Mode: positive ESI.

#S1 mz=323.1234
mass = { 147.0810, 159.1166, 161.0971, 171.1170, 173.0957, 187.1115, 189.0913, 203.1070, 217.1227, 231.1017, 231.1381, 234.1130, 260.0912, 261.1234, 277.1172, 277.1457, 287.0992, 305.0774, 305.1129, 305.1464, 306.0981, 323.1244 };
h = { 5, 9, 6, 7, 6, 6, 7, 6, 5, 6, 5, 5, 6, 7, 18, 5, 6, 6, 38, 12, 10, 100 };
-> Ion C15H19N2O6+, likely [M+H]+ of C15H18N2O6; structure open. Elutes at 0.7 min.
Peaks:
323.1244 C15H19N2O6+ (precursor)
306.0981 C15H16NO6+ (NH3 lost)
261.1234 C14H17N2O3+ (CH2O3 lost)
234.1130 C13H16NO3+ (C2H3NO3 lost)
231.1017 C14H15O3+ (CH4N2O3 lost)
217.1227 C14H17O2+
203.1070 C13H15O2+
189.0913 C12H13O2+
187.1115 C13H15O+
173.0957 C12H13O+
171.1170 C13H15+
161.0971 C11H13O+
159.1166 C12H15+
147.0810 C10H11O+

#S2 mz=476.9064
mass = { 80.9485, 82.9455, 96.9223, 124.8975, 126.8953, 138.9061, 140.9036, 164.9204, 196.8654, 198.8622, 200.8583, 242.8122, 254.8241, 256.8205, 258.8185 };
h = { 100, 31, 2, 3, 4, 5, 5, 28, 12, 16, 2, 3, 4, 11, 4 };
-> Likely inorganic or metal-containing ion. Elutes at 0.6 min.

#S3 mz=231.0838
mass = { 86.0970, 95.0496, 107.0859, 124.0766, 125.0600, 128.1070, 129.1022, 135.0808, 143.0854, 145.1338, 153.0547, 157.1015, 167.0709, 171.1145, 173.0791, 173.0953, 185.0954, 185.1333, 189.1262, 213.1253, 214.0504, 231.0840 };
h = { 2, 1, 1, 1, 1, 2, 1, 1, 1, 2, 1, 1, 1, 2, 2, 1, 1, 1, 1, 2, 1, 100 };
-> By mass alone: 157.1015 C12H13+, 107.0859 C8H11+, 95.0496 C6H7O+. Elutes at 1.8 min.

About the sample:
Source given for the study: environmental samples
Instrument: Q Exactive
Preparation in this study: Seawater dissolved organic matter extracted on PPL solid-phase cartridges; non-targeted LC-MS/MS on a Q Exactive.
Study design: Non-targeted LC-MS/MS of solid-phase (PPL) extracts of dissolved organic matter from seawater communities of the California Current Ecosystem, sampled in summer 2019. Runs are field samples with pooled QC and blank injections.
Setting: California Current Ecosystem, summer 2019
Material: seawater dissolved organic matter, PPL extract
Extract: PPL solid-phase extraction
Study: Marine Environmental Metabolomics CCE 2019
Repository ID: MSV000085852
